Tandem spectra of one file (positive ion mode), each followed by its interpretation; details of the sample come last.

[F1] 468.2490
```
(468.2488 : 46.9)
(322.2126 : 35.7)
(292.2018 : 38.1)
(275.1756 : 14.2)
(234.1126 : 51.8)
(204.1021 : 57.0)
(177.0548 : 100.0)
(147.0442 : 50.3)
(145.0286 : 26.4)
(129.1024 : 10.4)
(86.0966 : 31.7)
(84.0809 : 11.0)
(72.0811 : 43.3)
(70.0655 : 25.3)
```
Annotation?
[M+H]+ of C26H33N3O5; a weak lead is COc1cc(C=CC(=O)NCCCCNCCCNC(=O)C=Cc2ccc(O)cc2)ccc1O or something close to it. RT = 176 s.
Annotated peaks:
  468.2488 C26H34N3O5+ (precursor)
  322.2126 C17H28N3O3+
  292.2018 C16H26N3O2+
  275.1756 C16H23N2O2+
  234.1126 C13H16NO3+
  204.1021 C12H14NO2+
  177.0548 C10H9O3+
  147.0442 C9H7O2+
  145.0286 C9H5O2+
  86.0966 C5H12N+
  84.0809 C5H10N+
  72.0811 C4H10N+
  70.0655 C4H8N+
Structure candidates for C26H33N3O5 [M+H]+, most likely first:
  COc1cc(C=CC(=O)NCCCN(CCCCN)C(=O)C=Cc2ccc(O)cc2)ccc1O, p=22%
  COc1cc(C=CC(=O)N(CCCCN)CCCNC(=O)C=Cc2ccc(O)cc2)ccc1O, p=21%
  COc1cc(C=CC(=O)N(CCCN)CCCCNC(=O)C=Cc2ccc(O)cc2)ccc1O, p=5%
  COc1cc(C=CC(=O)NCCCCNCCCNC(=O)C=Cc2ccc(O)cc2)ccc1O, p=3%
  something else, p=49%

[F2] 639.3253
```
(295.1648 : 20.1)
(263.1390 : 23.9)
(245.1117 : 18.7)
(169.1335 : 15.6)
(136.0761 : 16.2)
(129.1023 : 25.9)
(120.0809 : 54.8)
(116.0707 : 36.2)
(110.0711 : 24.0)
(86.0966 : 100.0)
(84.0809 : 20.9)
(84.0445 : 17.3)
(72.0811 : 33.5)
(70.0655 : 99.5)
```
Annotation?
C30H47N4O11+; most likely C30H46N4O11 as [M+H]+. No structure assigned. Likely class: Carboxylic acids and derivatives. RT = 176 s.
Annotated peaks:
  295.1648 C15H23N2O4+
  263.1390 C14H19N2O3+
  169.1335 C9H17N2O+
  136.0761 C8H10NO+
  120.0809 C8H10N+
  116.0707 C5H10NO2+
  110.0711 C5H8N3+
  86.0966 C5H12N+
  84.0809 C5H10N+
  84.0445 C4H6NO+
  72.0811 C4H10N+
  70.0655 C4H8N+
Structure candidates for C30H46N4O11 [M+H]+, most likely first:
  CC(C)CC(NC(=O)C(NCC(=O)C(O)C(O)C(O)CO)C(C)O)C(=O)NC(Cc1ccccc1)C(=O)N1CCCC1C(=O)O (in silico), p=11%
  CCC(C)C(NC(=O)C(NCC(=O)C(O)C(O)C(O)CO)C(C)O)C(=O)NC(Cc1ccccc1)C(=O)N1CCCC1C(=O)O (in silico), p=10%
  something else, p=79%

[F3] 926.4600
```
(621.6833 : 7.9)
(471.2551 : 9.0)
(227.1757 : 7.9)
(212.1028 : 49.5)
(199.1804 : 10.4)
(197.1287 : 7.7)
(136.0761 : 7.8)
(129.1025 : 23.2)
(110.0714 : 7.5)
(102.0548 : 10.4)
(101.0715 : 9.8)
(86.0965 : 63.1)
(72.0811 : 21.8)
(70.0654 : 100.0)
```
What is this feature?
Best ion formula, uncertain: C39H69N9NaO13S+. Another ion of the same compound would help confirm this. RT = 176 s.
Annotated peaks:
  227.1757 C12H23N2O2+
  212.1028 C9H14N3O3+
  199.1804 C11H23N2O+
  136.0761 C8H10NO+
  110.0714 C5H8N3+
  102.0548 C4H8NO2+
  101.0715 C4H9N2O+
  86.0965 C5H12N+
  72.0811 C4H10N+
  70.0654 C4H8N+

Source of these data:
Source: Mus musculus
Instrument: Q Exactive
Run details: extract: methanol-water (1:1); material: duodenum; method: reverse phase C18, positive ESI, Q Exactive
Study: ABX 3D Mouse Plates 1-16
Accession: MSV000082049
